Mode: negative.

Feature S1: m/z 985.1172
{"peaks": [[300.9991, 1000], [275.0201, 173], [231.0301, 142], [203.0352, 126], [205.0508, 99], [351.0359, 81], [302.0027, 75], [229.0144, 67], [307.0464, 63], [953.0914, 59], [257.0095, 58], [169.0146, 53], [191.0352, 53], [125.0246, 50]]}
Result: Tentatively methyl neochebulagate, COC(=O)C1OC(=O)c2cc(O)c(O)c(O)c2C1C(CC(=O)O)C(=O)OC1C2COC(=O)c3cc(O)c(O)c(O)c3-c3c(cc(O)c(O)c3O)C(=O)OC1C(O)C(OC(=O)c1cc(O)c(O)c(O)c1)O2 or a related isomer (C42H34O28, [M-H]-). CE 27.5.
Peak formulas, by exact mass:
m/z 953.0914 C41H29O27- (CH4O lost)
m/z 351.0359 C15H11O10-
m/z 307.0464 C14H11O8-
m/z 275.0201 C13H7O7-
m/z 231.0301 C12H7O5-
m/z 205.0508 C11H9O4-
m/z 203.0352 C11H7O4-
m/z 191.0352 C10H7O4-
m/z 169.0146 C7H5O5-
m/z 125.0246 C6H5O3-

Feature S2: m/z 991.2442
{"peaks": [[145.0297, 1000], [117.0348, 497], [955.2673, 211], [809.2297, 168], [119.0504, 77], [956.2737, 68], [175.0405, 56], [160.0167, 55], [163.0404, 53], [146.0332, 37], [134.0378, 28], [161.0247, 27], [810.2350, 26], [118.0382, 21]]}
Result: Likely formula C49H48O20 ([M+Cl]-, ion C49H48ClO20-). CE 27.5.
Ranked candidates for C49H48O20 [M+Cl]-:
Vanicoside B, COc1cc(C=CC(=O)OCC2OC(OC3(COC(=O)C=Cc4ccc(O)cc4)OC(COC(=O)C=Cc4ccc(O)cc4)C(O)C3OC(=O)C=Cc3ccc(O)cc3)C(O)C(O)C2O)ccc1O, p=30%
O=C(C=Cc1ccc(O)c(O)c1)OCCC1OC(OC2(COC(=O)C=Cc3ccc(O)cc3)OC(COC(=O)C=Cc3ccc(O)cc3)C(O)C2OC(=O)C=Cc2ccc(O)cc2)C(O)C(O)C1O, p=6%
COc1cc(C=CC(=O)OCC2(OC3OC(COC(=O)C=Cc4ccc(O)cc4)C(O)C(O)C3OC(=O)C=Cc3ccc(O)cc3)OC(CO)C(OC(=O)C=Cc3ccc(O)cc3)C2O)ccc1O (in silico), p=4%
COc1cc(C=CC(=O)OCC2OC(OC3(CO)OC(COC(=O)C=Cc4ccc(O)cc4)C(O)C3OC(=O)C=Cc3ccc(O)cc3)C(O)C(OC(=O)C=Cc3ccc(O)cc3)C2O)ccc1O, p=3%
none of these, p=57%
Peak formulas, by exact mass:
m/z 955.2673 C49H47O20- (HCl lost)
m/z 809.2297 C40H41O18-
m/z 175.0405 C10H7O3-
m/z 163.0404 C9H7O3-
m/z 145.0297 C9H5O2-
m/z 119.0504 C8H7O-
m/z 117.0348 C8H5O-

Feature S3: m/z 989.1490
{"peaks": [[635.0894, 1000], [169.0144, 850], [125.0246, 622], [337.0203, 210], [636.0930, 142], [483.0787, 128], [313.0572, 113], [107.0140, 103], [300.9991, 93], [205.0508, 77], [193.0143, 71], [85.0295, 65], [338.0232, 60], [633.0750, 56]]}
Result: Tentative composition C42H37O28-. Class: Tannins. CE 27.5.
Peak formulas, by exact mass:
m/z 635.0894 C27H23O18-
m/z 633.0750 C27H21O18-
m/z 483.0787 C20H19O14-
m/z 337.0203 C14H9O10-
m/z 313.0572 C13H13O9-
m/z 205.0508 C11H9O4-
m/z 193.0143 C9H5O5-
m/z 169.0144 C7H5O5-
m/z 125.0246 C6H5O3-
m/z 85.0295 C4H5O2-

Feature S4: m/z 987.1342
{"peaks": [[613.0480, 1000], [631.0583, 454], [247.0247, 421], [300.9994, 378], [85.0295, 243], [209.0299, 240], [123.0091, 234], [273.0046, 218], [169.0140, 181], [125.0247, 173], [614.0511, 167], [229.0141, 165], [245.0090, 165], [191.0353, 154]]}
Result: Low-mass fragments fit 125.0247 C6H5O3-, 85.0295 C4H5O2-. CE 27.5.

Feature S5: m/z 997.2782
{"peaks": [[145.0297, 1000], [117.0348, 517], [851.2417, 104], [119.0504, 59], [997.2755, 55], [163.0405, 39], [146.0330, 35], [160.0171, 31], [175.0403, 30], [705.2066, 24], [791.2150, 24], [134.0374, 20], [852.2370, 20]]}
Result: Tentatively Vanicoside A, COc1cc(C=CC(=O)OCC2OC(OC3(COC(=O)C=Cc4ccc(O)cc4)OC(COC(=O)C=Cc4ccc(O)cc4)C(O)C3OC(=O)C=Cc3ccc(O)cc3)C(OC(C)=O)C(O)C2O)ccc1O or a related isomer (C51H50O21, [M-H]-). CE 27.5.
Ranked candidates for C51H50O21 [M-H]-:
Vanicoside A, COc1cc(C=CC(=O)OCC2OC(OC3(COC(=O)C=Cc4ccc(O)cc4)OC(COC(=O)C=Cc4ccc(O)cc4)C(O)C3OC(=O)C=Cc3ccc(O)cc3)C(OC(C)=O)C(O)C2O)ccc1O, p=21%
COc1cc(C=CC(=O)OCC2OC(OC3(COC(=O)C=Cc4ccc(O)cc4)OC(COC(=O)C=Cc4ccc(O)cc4)C(O)C3OC(=O)C=Cc3ccc(O)cc3)C(O)C(OC(C)=O)C2O)ccc1O, p=3%
none of these, p=76%
Peak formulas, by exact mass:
m/z 997.2755 precursor
m/z 851.2417 C42H43O19-
m/z 145.0297 C9H5O2-
m/z 119.0504 C8H7O-
m/z 117.0348 C8H5O-

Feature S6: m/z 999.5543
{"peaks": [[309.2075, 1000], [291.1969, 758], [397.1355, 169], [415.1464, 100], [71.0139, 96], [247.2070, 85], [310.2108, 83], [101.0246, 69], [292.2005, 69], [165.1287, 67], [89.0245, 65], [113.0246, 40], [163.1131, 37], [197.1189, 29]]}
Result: Low-mass fragments fit 165.1287 C11H17O-, 101.0246 C4H5O3-, 89.0245 C3H5O3-, 71.0139 C3H3O2-. CE 27.5.

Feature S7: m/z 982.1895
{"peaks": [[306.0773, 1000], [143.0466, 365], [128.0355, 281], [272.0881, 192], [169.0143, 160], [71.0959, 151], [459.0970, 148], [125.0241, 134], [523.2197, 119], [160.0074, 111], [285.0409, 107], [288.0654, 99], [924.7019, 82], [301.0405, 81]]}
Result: Low-mass fragments fit 143.0466 C5H7N2O3-, 128.0355 C5H6NO3-, 125.0241 C6H5O3-. CE 27.5.

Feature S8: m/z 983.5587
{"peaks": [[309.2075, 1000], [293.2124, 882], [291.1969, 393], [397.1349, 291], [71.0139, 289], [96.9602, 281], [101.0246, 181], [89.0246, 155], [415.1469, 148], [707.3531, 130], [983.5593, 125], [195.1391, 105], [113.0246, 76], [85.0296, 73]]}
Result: Low-mass fragments fit 113.0246 C5H5O3-, 101.0246 C4H5O3-, 89.0246 C3H5O3-, 85.0296 C4H5O2-, 71.0139 C3H3O2-. Commonly read as 89.0246 (lactate), though other structures fit. CE 27.5.

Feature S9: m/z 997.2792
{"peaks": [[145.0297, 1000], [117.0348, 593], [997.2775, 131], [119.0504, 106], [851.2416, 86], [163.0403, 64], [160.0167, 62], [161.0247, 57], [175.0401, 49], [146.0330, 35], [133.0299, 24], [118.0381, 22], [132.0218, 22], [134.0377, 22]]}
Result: Tentatively Vanicoside A, COc1cc(C=CC(=O)OCC2OC(OC3(COC(=O)C=Cc4ccc(O)cc4)OC(COC(=O)C=Cc4ccc(O)cc4)C(O)C3OC(=O)C=Cc3ccc(O)cc3)C(OC(C)=O)C(O)C2O)ccc1O or a related isomer (C51H50O21, [M-H]-). CE 27.5.
Ranked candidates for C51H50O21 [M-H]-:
Vanicoside A, COc1cc(C=CC(=O)OCC2OC(OC3(COC(=O)C=Cc4ccc(O)cc4)OC(COC(=O)C=Cc4ccc(O)cc4)C(O)C3OC(=O)C=Cc3ccc(O)cc3)C(OC(C)=O)C(O)C2O)ccc1O, p=21%
COc1cc(C=CC(=O)OCC2OC(OC3(COC(=O)C=Cc4ccc(O)cc4)OC(COC(=O)C=Cc4ccc(O)cc4)C(O)C3OC(=O)C=Cc3ccc(O)cc3)C(O)C(OC(C)=O)C2O)ccc1O, p=3%
none of these, p=76%
Peak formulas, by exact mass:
m/z 997.2775 precursor
m/z 851.2416 C42H43O19-
m/z 175.0401 C10H7O3-
m/z 163.0403 C9H7O3-
m/z 161.0247 C9H5O3-
m/z 145.0297 C9H5O2-
m/z 119.0504 C8H7O-
m/z 117.0348 C8H5O-

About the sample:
Study organism: Persicaria chinensis
MS platform: Q Exactive
Dataset: Reference metabolome of Persicaria chinensis, several tissues, redundant spectra removed
